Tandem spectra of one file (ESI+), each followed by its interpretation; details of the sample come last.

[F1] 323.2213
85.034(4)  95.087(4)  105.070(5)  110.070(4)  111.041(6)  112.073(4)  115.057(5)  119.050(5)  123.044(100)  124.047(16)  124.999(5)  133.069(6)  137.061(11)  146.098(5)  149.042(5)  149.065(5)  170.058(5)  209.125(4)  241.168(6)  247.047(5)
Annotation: Ion formula C19H31O4+; adduct and structure open. A better scan would help confirm this. Elutes at 5.4 min.
Peak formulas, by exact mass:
- m/z 123.044 C7H7O2+
- m/z 105.070 C8H9+

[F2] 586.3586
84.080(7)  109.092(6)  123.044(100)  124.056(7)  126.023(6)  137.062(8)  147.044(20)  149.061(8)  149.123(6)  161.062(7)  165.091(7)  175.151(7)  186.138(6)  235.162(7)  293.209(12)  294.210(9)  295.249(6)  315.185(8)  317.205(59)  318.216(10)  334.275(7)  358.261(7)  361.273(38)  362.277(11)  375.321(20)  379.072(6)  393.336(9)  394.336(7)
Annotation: Small ions: 165.091 C10H13O2+, 123.044 C7H7O2+. Elutes at 7.1 min.

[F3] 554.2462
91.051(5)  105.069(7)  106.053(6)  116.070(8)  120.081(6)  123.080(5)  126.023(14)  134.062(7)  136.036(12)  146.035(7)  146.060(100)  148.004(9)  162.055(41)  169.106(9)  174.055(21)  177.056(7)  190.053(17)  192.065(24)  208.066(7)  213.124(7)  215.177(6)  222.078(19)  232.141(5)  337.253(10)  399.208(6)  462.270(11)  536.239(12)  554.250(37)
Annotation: Tentative formulas, best first: C30H34F2N3O5+ (score 0.15, explains 92%); C27H35F3N3O6+ (score 0.10, explains 92%). Small ions: 123.080 C8H11O+, 116.070 C5H10NO2+. Elutes at 4.3 min.

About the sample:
Organism or sample type: Mus musculus
Acquired on: maXis
Preparation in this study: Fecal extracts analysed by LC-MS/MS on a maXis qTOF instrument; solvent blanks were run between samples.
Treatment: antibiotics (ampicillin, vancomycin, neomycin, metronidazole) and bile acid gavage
Material: feces
Time: 48 hours
Method: maXis qTOF, LC-MS/MS
Title: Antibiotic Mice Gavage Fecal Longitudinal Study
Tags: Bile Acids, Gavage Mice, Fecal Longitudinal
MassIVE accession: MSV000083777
